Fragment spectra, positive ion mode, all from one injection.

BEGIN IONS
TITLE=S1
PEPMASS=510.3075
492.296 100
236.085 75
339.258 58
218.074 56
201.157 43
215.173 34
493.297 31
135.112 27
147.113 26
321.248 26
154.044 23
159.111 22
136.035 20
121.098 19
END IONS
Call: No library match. No confident formula. Neutral losses: H2O to 492.296. Low-mass fragments fit 135.112 C5H15N2O2+. Observed at 8.1 min.

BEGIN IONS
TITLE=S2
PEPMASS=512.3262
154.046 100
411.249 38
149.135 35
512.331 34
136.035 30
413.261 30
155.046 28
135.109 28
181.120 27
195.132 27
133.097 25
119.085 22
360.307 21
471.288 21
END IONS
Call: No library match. No confident formula. Low-mass fragments fit 119.085 C9H11+. Observed at 7.9 min.

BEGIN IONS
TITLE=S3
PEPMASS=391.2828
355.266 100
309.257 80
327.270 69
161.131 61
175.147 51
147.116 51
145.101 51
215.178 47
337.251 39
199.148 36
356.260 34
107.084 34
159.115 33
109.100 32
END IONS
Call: Ion formula C24H39O4+; adduct and structure open. Likely class: Steroids and steroid derivatives. Confidence 1.00. Observed at 7.4 min.

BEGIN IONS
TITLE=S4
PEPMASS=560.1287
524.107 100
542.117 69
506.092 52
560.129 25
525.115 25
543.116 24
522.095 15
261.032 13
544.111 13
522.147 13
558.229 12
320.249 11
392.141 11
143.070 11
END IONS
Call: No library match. Candidate ion formulas, none certain: C28H22N3O10+, score 0.22. Neutral losses: H2O to 542.117, 2 H2O to 524.107. Observed at 5.8 min.

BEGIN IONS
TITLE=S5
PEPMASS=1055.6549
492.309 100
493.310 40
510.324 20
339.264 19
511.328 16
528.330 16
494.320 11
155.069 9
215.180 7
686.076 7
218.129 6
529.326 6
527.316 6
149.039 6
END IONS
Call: Ion C62H91N2O12+, likely [2M+H]+ of C31H45NO6; structure open. Likely class: Steroids and steroid derivatives. Another ion of the same compound would help confirm this. Confidence 0.80. Observed at 8.2 min.

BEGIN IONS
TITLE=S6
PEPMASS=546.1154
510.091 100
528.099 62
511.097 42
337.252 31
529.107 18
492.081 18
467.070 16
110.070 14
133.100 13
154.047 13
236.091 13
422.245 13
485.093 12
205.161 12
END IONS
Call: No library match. No confident formula. Neutral losses: 2 H2O to 510.091, 3 H2O to 492.081. Low-mass fragments fit 133.100 C10H13+. Observed at 6.9 min.

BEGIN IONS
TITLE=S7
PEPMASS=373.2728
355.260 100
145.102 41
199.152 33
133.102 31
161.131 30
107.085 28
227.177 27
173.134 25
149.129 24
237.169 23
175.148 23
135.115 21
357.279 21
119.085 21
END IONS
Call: Ion formula C24H37O3+; adduct and structure open. Observed at 8.0 min.

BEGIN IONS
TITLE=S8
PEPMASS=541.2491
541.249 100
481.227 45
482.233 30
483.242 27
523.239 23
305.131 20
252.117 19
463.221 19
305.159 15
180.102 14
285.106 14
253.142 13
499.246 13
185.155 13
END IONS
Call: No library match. No confident formula. Neutral losses: H2O to 523.239, C2H4O2 to 481.227. Observed at 6.2 min.

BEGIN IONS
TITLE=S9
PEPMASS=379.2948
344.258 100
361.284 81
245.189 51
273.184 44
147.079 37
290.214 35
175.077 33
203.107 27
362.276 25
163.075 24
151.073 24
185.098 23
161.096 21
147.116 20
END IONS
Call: Best ion formula, uncertain: C22H39N2O3+. Observed at 6.5 min.

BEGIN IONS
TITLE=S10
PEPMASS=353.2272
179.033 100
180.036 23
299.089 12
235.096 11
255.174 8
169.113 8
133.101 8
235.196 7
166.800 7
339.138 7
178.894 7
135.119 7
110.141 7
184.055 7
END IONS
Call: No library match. No confident formula. Low-mass fragments fit 133.101 C10H13+. Observed at 6.8 min.

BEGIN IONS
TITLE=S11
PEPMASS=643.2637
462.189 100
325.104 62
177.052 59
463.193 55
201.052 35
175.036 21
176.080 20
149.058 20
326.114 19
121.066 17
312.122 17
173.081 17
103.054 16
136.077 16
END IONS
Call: [M+H]+ of C36H38N2O9; a weak lead is Cannabisin E, COc1cc(C(O)C(Oc2ccc(C=CC(=O)NCCc3ccc(O)cc3)cc2OC)C(=O)NCCc2ccc(O)cc2)ccc1O or something close to it. Confidence 0.50. Observed at 5.8 min.
Structure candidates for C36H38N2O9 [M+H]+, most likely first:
0.35 Cannabisin E, COc1cc(C(O)C(Oc2ccc(C=CC(=O)NCCc3ccc(O)cc3)cc2OC)C(=O)NCCc2ccc(O)cc2)ccc1O
0.21 COc1cc(C=CC(=O)NCCc2ccc(O)cc2)cc(OC(C(=O)NCCc2ccc(O)cc2)C(O)c2ccc(O)c(OC)c2)c1
0.44 something else

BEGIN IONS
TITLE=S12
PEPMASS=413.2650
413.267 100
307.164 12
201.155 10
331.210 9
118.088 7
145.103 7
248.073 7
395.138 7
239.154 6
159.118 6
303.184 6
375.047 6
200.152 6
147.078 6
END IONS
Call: Best ion formula, uncertain: C24H38NaO4+. A better scan would help confirm this. Observed at 7.5 min.

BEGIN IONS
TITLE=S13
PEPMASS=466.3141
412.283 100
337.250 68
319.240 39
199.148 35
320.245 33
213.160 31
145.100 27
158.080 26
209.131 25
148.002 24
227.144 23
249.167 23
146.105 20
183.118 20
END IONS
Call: Likely glycocholic acid, CC(CCC(=O)NCC(=O)O)C1CCC2C3C(O)CC4CC(O)CCC4(C)C3CC(O)C12C (C26H43NO6, [M+H]+). Likely class: Steroids and steroid derivatives. Confidence 0.70. Observed at 6.6 min.
Structure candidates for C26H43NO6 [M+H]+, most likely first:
0.70 glycocholic acid, CC(CCC(=O)NCC(=O)O)C1CCC2C3C(O)CC4CC(O)CCC4(C)C3CC(O)C12C
0.06 CC(CCC(=O)NCC(=O)O)C1CCC2C3(O)CCC4CC(O)CCC4(C)C3CC(O)C12C
0.03 CC(CCC(=O)NCC(=O)O)C1CCC2C3CC(O)C4CC(O)CCC4(C)C3CC(O)C12C
0.21 something else

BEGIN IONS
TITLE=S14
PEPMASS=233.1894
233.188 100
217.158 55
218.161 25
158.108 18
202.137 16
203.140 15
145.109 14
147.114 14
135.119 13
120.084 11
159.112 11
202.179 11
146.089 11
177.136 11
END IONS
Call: Best ion formula, uncertain: C16H25O+. Observed at 6.6 min.

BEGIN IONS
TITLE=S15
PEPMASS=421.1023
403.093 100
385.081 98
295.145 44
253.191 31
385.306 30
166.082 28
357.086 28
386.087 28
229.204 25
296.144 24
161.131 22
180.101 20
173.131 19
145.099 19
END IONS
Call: [M+H]+ of C22H16N2O7; a weak lead is O=C1c2c(O)ccc(Nc3ccccc3CCO)c2C(=O)c2c([N+](=O)[O-])ccc(O)c21 or something close to it. Observed at 6.9 min.

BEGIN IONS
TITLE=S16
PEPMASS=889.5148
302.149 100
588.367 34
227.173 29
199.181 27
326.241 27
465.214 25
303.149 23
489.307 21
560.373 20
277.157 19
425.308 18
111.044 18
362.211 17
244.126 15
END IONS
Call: Ion C47H69N8O9+, likely [M+H]+ of C47H68N8O9; structure open. Confidence 0.87. Observed at 5.8 min.
Structure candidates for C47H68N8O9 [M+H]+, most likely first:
0.54 CC(C)CC(N)C(=O)NC(CC(C)C)C(=O)NC(C(=O)NC(C(=O)NC(Cc1ccc(O)cc1)C(=O)N1CCCC1C(=O)NC(Cc1c[nH]c2ccccc12)C(=O)O)C(C)C)C(C)C
0.46 something else

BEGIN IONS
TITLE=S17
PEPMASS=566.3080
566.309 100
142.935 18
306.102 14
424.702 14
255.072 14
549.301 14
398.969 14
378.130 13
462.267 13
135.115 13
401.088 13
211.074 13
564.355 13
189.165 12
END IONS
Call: Ion formula C31H45NNaO7+; adduct and structure open. Another ion of the same compound would help confirm this. Observed at 7.6 min.

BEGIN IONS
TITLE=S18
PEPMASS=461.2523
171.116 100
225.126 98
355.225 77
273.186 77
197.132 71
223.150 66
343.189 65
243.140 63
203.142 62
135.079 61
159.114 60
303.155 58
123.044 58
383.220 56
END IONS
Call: Best ion formula, uncertain: C26H37O7+. Confidence 0.88. Observed at 6.5 min.

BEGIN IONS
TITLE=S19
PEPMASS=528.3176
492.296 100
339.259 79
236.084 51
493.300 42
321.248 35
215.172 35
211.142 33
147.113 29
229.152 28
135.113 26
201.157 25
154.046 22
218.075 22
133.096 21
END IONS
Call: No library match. No confident formula. Neutral losses: 2 H2O to 492.296. Low-mass fragments fit 133.096 C5H13N2O2+. Observed at 8.1 min.

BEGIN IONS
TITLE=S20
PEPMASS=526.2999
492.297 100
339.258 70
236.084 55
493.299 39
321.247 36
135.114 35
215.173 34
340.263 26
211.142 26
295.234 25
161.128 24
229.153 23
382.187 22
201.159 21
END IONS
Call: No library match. No confident formula. Observed at 8.1 min.

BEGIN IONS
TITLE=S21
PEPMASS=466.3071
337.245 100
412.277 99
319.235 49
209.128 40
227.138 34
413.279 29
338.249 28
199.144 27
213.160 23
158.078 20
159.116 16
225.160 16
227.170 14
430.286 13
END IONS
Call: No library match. No confident formula. Neutral losses: 2 H2O to 430.286. Low-mass fragments fit 159.116 C12H15+. Observed at 6.4 min.

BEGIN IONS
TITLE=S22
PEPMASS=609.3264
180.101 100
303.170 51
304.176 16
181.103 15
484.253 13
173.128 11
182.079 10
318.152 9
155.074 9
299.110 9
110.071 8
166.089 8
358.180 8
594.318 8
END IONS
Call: Ion C33H45N4O7+, likely [M+H]+ of C33H44N4O7; structure open. Likely class: Tetrapyrroles and derivatives. A better scan would help confirm this. Confidence 0.81. Observed at 5.8 min.
Structure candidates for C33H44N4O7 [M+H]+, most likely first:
0.25 CCC1=C(C)C(Cc2[nH]c(Cc3[nH]c(CC4NC(=O)C(C)=C4CCO)c(C)c3CCC(=O)O)c(CCC(=O)O)c2C)NC1=O
0.03 CC=C1C(=O)NC(Cc2[nH]c(Cc3[nH]c(=CC4NC(=O)C(C)C4CC)c(=CO)c3CCC(=O)O)c(CCC(=O)O)c2C)C1C
0.03 CCC1C(=O)NC(Cc2[nH]c(Cc3[nH]c(C=C4NC(=O)C(C)C4CC)c(C)c3CCC(=O)O)c(CCC(=O)O)c2C)C1=CO
0.69 something else

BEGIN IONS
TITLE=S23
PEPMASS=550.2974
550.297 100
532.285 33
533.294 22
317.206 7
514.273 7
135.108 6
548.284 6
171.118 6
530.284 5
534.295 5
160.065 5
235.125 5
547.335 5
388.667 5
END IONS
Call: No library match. No confident formula. Neutral losses: H2O to 532.285, 2 H2O to 514.273. Observed at 8.1 min.

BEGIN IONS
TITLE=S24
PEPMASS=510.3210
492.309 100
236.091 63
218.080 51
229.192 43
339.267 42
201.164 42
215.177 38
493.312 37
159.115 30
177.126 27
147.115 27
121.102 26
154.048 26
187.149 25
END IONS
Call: Best ion formula, uncertain: C31H44NO5+. Confidence 0.70. Observed at 8.1 min.
Structure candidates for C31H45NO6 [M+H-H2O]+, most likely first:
0.20 CC(CCC(=O)Nc1ccc(O)c(C(=O)O)c1)C1CCC2C3CCC4CC(O)CCC4(C)C3CC(O)C12C (in silico)
0.80 something else

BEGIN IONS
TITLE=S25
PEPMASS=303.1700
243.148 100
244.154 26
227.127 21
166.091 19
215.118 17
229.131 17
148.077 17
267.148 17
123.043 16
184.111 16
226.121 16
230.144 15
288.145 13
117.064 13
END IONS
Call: Ion C17H23N2O3+, likely [M+H]+ of C17H22N2O3; structure open. Confidence 0.84. Observed at 6.5 min.

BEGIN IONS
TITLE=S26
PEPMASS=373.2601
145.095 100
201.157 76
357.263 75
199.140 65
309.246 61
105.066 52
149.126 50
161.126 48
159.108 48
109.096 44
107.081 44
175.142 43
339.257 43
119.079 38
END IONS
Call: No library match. No confident formula. Observed at 7.8 min.

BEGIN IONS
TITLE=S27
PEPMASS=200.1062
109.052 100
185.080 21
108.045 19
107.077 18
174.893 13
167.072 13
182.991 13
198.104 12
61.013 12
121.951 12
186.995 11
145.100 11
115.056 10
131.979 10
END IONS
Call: Ion C13H14NO+, likely [M+H]+ of C13H13NO; structure open. Observed at 6.9 min.

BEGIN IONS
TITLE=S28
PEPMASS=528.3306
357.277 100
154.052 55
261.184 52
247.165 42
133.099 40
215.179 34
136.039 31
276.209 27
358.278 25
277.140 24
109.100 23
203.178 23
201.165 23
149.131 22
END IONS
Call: Likely CC(CCC(=O)O)C1CCC2C3C(O)CC4CC(Nc5c(O)cccc5C(=O)O)CCC4(C)C3CCC12C or a close isomer (C31H45NO6, [M+H]+). Observed at 6.7 min.

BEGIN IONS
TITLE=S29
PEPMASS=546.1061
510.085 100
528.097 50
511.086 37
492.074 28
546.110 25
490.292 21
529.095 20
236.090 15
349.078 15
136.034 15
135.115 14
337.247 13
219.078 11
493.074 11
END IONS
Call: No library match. No confident formula. Neutral losses: H2O to 528.097, 2 H2O to 510.085, 3 H2O to 492.074. Observed at 6.9 min.

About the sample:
Organism: Homo sapiens
Instrument: maXis
Preparation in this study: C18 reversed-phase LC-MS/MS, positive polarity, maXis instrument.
Method: C18 LC-MS/MS, positive mode, maXis
Material: stool
Clinical group: inflammatory bowel disease
Data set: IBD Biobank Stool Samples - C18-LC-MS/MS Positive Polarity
